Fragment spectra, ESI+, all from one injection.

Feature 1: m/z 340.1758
114.0915 100 C6H12NO+
331.2542 17
209.1651 14
96.0809 10 C6H10N+
322.2488 9
113.1074 8
228.1596 6 C12H22NO3+
226.1918 5
294.1719 4
308.1147 3
227.1758 3
323.1514 3
322.1323 2
305.1400 2
175.1117 2
203.1070 2
Tentative composition C17H26NO6+. RT = 314 s

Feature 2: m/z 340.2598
114.0915 100 C6H12NO+
331.2542 16
209.1651 14 C12H21N2O+
96.0809 11 C6H10N+
340.2586 10 precursor
322.2487 9 C18H32N3O2+ (loss of H2O)
228.1597 7 C12H22NO3+
113.1074 7 C6H13N2+
226.1917 5 C12H24N3O+
294.1693 4
322.1294 4
331.7560 3
308.1121 3
305.1378 3
227.1756 3
323.1483 3
115.0949 2
203.1068 2
Ion C18H34N3O3+, likely [M+H]+ of C18H33N3O3; structure open. RT = 314 s.
Possible structures for C18H33N3O3 [M+H]+ (probability): O=C1CCCCCNC(=O)CCCCCNC(=O)CCCCCN1 0.25 | none of these 0.75

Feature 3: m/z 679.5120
679.5125 100 precursor
114.0915 38 C6H12NO+
661.5016 28 C36H65N6O5+ (loss of H2O)
209.1651 26 C12H21N2O+
322.2491 21 C18H32N3O2+
228.1597 14 C12H22NO3+
96.0808 10 C6H10N+
435.3337 10 C24H43N4O3+
548.4169 10 C30H54N5O4+
226.1917 7 C12H24N3O+
341.2438 7 C18H33N2O4+
339.2758 6 C18H35N4O2+
113.1074 4 C6H13N2+
452.3603 4 C24H46N5O3+
227.1755 4 C12H23N2O2+
566.4304 4
434.3498 2
321.2631 2 C17H37O5+
Tentative composition C36H67N6O6+. RT = 315 s

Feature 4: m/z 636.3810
117.0548 100 C5H9O3+
89.0599 43 C4H9O2+ (*CCOCCO)
133.0861 28 C6H13O3+ (*CCOCCOCCO)
161.0813 11 C7H13O4+
177.1122 8 C8H17O4+ (*CCOCCOCCOCCO)
87.0443 8 C4H7O2+
619.3527 2
Likely COC(=O)COCCOCCOCCOCCOCCOCCOCCOCCOCCOCCOCCOCCO (C27H54O15, [M+NH4]+). Likely class: Carboxylic acids and derivatives. RT = 316 s.
Possible structures for C27H54O15 [M+NH4]+ (probability): COC(=O)COCCOCCOCCOCCOCCOCCOCCOCCOCCOCCOCCOCCO 0.74 | O=C(O)CCOCCOCCOCCOCCOCCOCCOCCOCCOCCOCCOCCOCCO 0.06 | none of these 0.20

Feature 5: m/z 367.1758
349.1283 100
303.1230 84 C17H19O5+ (loss of C2H8O2)
349.1666 80 C19H25O6+ (loss of H2O)
367.1771 80 precursor
331.1544 78 C19H23O5+ (loss of 2 H2O)
303.1590 72 C18H23O4+ (loss of CH2O2 + H2O)
229.1221 62 C15H17O2+
257.1172 62 C16H17O3+
215.1068 60 C14H15O2+
285.1482 59 C18H21O3+ (loss of CH6O4)
321.1339 59 C17H21O6+ (loss of C2H6O)
154.0863 55
331.1173 55
285.1122 55 C17H17O4+ (loss of C2H10O3)
243.1013 52
275.1281 50 C16H19O4+ (loss of C3H8O3)
261.1123 47 C15H17O4+
189.1275 47 C13H17O+
Ion C19H27O7+, likely [M+H]+ of C19H26O7; structure open. RT = 316 s

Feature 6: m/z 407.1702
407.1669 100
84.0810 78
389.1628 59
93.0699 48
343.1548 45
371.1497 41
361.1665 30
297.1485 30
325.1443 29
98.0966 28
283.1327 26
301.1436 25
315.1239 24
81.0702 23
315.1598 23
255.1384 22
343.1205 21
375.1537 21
Formula candidates: C22H23N4O4+ 0.11. Neutral losses: 2 H2O to 371.1497, CH2O2 + H2O to 343.1548. By mass alone: 98.0966 C6H12N+, 93.0699 C7H9+, 84.0810 C5H10N+, 81.0702 C6H9+. RT = 318 s

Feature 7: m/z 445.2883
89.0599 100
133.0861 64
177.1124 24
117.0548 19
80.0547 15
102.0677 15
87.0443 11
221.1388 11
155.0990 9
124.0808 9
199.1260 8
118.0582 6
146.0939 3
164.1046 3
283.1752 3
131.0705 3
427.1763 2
By mass alone: 133.0861 C6H13O3+, 117.0548 C5H9O3+, 89.0599 C4H9O2+, 87.0443 C4H7O2+. RT = 318 s

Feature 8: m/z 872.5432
89.0599 100 C4H9O2+ (*CCOCCO)
133.0861 60 C6H13O3+ (*CCOCCOCCO)
87.0443 22 C4H7O2+
177.1123 14 C8H17O4+ (*CCOCCOCCOCCO)
131.0707 5 C6H11O3+
175.0966 4
117.0910 4
221.1383 2
447.3484 2
Likely OCCOCCOCCOCCOCCOCCOCCOCCOCCOCCOCCOCCOCCOCCOCCOCCOCCOCCOCCO (C38H78O20, [M+NH4]+). Likely class: Organooxygen compounds. RT = 319 s.
Possible structures for C38H78O20 [M+NH4]+ (probability): OCCOCCOCCOCCOCCOCCOCCOCCOCCOCCOCCOCCOCCOCCOCCOCCOCCOCCOCCO 0.73 | none of these 0.27

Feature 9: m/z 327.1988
327.2005 100 precursor
141.0370 34 C7H9OS+
309.1886 30 C18H29O2S+ (loss of H2O)
145.1013 22 C11H13+
111.0265 21 C6H7S+
173.0631 20 C8H13O2S+
277.1628 19 C17H25OS+ (loss of CH6O2)
97.0108 19 C5H5S+
263.1278 18
203.1069 18
249.1124 18
131.0856 17 C10H11+
309.1330 16
95.0856 16 C7H11+
291.1225 15
217.1225 15
107.0856 15 C8H11+
119.0857 15 C9H11+
The ion is C18H31O3S+. This scan alone may not settle the call. RT = 320 s

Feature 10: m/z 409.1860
391.1389 100
391.1789 74
345.1346 73 C19H21O6+ (loss of C2H8O2)
363.1451 71 C19H23O7+ (loss of C2H6O)
373.1662 68 C21H25O6+ (loss of 2 H2O)
373.1277 66
327.1595 60 C20H23O4+ (loss of CH6O4)
271.1330 59 C17H19O3+
285.1483 58 C18H21O3+
327.1229 58 C19H19O5+ (loss of C2H10O3)
285.1122 57
299.1276 56 C18H19O4+
257.1168 54 C16H17O3+
317.1390 53 C18H21O5+ (loss of C3H8O3)
345.1710 51 C20H25O5+ (loss of CH2O2 + H2O)
331.1182 51 C18H19O6+ (loss of C3H10O2)
377.1737 50
409.1847 48 precursor
Ion C21H29O8+, likely [M+H]+ of C21H28O8; structure open. RT = 321 s

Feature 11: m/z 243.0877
243.0877 100 precursor
172.0871 14 C10H10N3+ (loss of C2HNO2)
216.0771 14 C11H10N3O2+ (loss of HCN)
200.0819 3 C11H10N3O+ (loss of HNCO)
183.1019 2
198.0661 2 C11H8N3O+ (loss of CH3NO)
165.0912 2
123.0805 1
179.1069 1
147.0806 1 C10H11O+ (loss of C2N4O)
197.1171 1
193.0858 1
119.0857 1 C9H11+
137.0962 1
151.0753 1
218.0929 1
174.1028 1
190.0972 1
Likely lumichrome, Cc1cc2nc3[nH]c(=O)[nH]c(=O)c3nc2cc1C or a close isomer (C12H10N4O2, [M+H]+). Likely class: Pteridines and derivatives. RT = 321 s

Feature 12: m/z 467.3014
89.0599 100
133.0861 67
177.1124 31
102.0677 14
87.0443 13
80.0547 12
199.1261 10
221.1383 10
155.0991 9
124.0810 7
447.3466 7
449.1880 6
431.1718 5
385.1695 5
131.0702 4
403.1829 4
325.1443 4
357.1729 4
Formula candidates: C26H43O7+ 0.33. By mass alone: 133.0861 C6H13O3+, 89.0599 C4H9O2+, 87.0443 C4H7O2+. RT = 324 s

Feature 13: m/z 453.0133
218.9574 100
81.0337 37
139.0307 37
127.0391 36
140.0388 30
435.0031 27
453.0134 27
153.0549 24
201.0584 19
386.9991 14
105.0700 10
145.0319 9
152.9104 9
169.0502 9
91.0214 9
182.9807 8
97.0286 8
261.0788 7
Neutral losses: H2O to 435.0031. By mass alone: 153.0549 C8H9O3+, 127.0391 C6H7O3+, 105.0700 C8H9+, 97.0286 C5H5O2+, 81.0337 C5H5O+. RT = 326 s

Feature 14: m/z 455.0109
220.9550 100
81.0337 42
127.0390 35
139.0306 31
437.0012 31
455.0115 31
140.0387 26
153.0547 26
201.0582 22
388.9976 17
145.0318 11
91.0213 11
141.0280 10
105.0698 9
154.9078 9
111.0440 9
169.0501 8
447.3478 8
Neutral losses: H2O to 437.0012. By mass alone: 153.0547 C8H9O3+, 127.0390 C6H7O3+, 111.0440 C6H7O2+, 105.0698 C8H9+, 81.0337 C5H5O+. RT = 328 s

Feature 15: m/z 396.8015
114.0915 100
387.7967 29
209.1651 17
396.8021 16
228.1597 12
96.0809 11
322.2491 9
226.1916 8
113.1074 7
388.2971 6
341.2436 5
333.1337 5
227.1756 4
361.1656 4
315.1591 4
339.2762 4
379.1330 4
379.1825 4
By mass alone: 114.0915 C6H12NO+, 113.1074 C6H13N2+, 96.0809 C6H10N+. RT = 329 s

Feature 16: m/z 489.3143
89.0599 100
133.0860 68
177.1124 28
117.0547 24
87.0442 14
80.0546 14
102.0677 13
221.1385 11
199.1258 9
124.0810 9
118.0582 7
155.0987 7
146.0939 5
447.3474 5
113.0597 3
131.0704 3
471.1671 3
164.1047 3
By mass alone: 133.0860 C6H13O3+, 117.0547 C5H9O3+, 89.0599 C4H9O2+, 87.0442 C4H7O2+. RT = 330 s

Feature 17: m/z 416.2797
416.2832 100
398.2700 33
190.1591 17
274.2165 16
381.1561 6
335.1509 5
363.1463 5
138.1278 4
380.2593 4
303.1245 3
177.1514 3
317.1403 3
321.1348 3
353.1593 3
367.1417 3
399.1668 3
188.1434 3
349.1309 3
Formula candidates: C25H38NO4+ 0.94. If right, neutral C25H37NO4, [M+H]+. Under C25H38NO4+: main product ions: 398.2700 C25H36NO3+, 380.2593 C25H34NO2+, 274.2165 C18H28NO+, 190.1591 C13H20N+, 188.1434 C13H18N+, 138.1278 C9H16N+. Neutral losses: H2O to 398.2700, 2 H2O to 380.2593. RT = 330 s

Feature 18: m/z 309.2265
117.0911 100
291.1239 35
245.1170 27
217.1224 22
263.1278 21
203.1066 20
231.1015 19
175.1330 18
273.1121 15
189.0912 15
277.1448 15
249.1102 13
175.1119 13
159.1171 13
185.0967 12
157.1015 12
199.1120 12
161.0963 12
Ion C15H33O6+, likely [M+H]+ of C15H32O6; structure open. Much of the strong signal is not assigned to this ion. RT = 330 s

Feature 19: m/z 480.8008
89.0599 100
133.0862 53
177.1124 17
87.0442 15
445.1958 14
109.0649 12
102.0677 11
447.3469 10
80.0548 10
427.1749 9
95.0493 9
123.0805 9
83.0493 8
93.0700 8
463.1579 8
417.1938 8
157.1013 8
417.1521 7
By mass alone: 157.1013 C12H13+, 133.0862 C6H13O3+, 123.0805 C8H11O+, 109.0649 C7H9O+, 95.0493 C6H7O+, 93.0700 C7H9+, 89.0599 C4H9O2+, 87.0442 C4H7O2+, 83.0493 C5H7O+. RT = 330 s

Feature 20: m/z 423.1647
423.1647 100 precursor
405.1526 66
359.1503 55 C20H23O6+ (loss of CH2O2 + H2O)
313.1432 45 C19H21O4+
387.1415 44
377.1608 40 C20H25O7+ (loss of CH2O2)
345.1342 39 C19H21O6+ (loss of C2H6O3)
391.1133 37
341.1387 37 C20H21O5+ (loss of CH6O4)
299.1281 35 C18H19O4+
341.1759 35
327.1229 34 C19H19O5+ (loss of C2H8O4)
267.1379 29 C18H19O2+
109.0650 29 C7H9O+
211.1118 28 C15H15O+
253.1231 28 C17H17O2+
331.1570 28
317.1388 28 C18H21O5+
Ion C21H27O9+, likely [M+H]+ of C21H26O9; structure open. Likely class: Prenol lipids. RT = 331 s

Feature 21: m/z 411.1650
411.1642 100 precursor
347.1493 91 C19H23O6+ (loss of CH2O2 + H2O)
393.1526 82
375.1441 81 C20H23O7+ (loss of 2 H2O)
329.1385 73 C19H21O5+ (loss of CH6O4)
301.1429 69 C18H21O4+
287.1277 61 C17H19O4+
365.1600 60 C19H25O7+ (loss of CH2O2)
333.1340 59 C18H21O6+ (loss of C2H6O3)
241.1234 55 C16H17O2+
269.1174 52 C17H17O3+
227.1078 51 C15H15O2+
315.1225 51 C18H19O5+ (loss of C2H8O4)
283.1327 47 C18H19O3+
273.1122 47 C16H17O4+
245.1166 45 C15H17O3+
189.0910 45 C12H13O2+
357.1333 45 C20H21O6+ (loss of 3 H2O)
Tentatively Bruceine D, CC1=CC(=O)C(O)C2(C)C1CC1OC(=O)C(O)C3(O)C4(C)OCC13C2C(O)C4O or a related isomer (C20H26O9, [M+H]+). RT = 331 s

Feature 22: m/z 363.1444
363.1460 100 precursor
331.1281 54
271.1068 42
345.1345 39 C19H21O6+ (loss of H2O)
345.1714 39
317.1386 37 C18H21O5+ (loss of CH2O2)
299.1285 31 C18H19O4+ (loss of CH2O2 + H2O)
299.1642 29
303.1305 29
257.0917 27
327.1596 26
211.1121 22 C15H15O+
271.1341 21 C17H19O3+ (loss of C2H4O4)
257.1179 20 C16H17O3+
317.1753 19
327.1228 19 C19H19O5+ (loss of 2 H2O)
225.1276 19 C16H17O+
281.1536 18
Ion C19H23O7+, likely [M+H]+ of C19H22O7; structure open. RT = 332 s

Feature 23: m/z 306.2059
306.2063 100 precursor
288.1955 49 C18H26NO2+ (loss of H2O)
289.1544 8
160.1122 7 C11H14N+
270.1849 6 C18H24NO+ (loss of 2 H2O)
288.1254 3
288.1635 3
163.1122 2 C11H15O+
148.1122 2 C10H14N+
260.1302 2
246.1496 2
218.1535 2
135.0803 2
246.1095 2
257.1008 2
242.1895 2
108.0790 2
107.0836 2
Ion C18H28NO3+, likely [M+H]+ of C18H27NO3; structure open. RT = 335 s

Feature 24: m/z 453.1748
127.0391 100 C6H7O3+
218.9576 95
81.0338 80 C5H5O+
453.1745 61 precursor
386.9996 59
435.0023 40
225.0585 39
389.1604 38 C21H25O7+ (loss of CH2O2 + H2O)
243.0688 35
371.1490 34 C21H23O6+ (loss of CH6O4)
139.0305 33
153.0550 32 C8H9O3+
343.1546 31 C20H23O5+
140.0389 27
435.1632 26
447.3479 25
311.1278 25 C19H19O4+
417.1467 24
Tentative composition C22H29O10+. This scan alone may not settle the call. RT = 337 s

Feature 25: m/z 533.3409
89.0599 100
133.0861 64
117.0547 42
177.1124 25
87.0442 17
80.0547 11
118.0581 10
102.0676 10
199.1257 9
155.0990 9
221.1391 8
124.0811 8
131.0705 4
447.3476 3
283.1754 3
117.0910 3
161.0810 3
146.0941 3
By mass alone: 133.0861 C6H13O3+, 117.0547 C5H9O3+, 89.0599 C4H9O2+, 87.0442 C4H7O2+. RT = 339 s

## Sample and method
Source given for the study: environmental samples
Mass spectrometer: Q-Exactive
Preparation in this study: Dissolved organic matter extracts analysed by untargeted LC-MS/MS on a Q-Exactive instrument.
Run details: method: Q-Exactive LC-MS/MS; material: seawater dissolved organic matter extract
Study: DOM Scripps Pier - 02162016
Keywords: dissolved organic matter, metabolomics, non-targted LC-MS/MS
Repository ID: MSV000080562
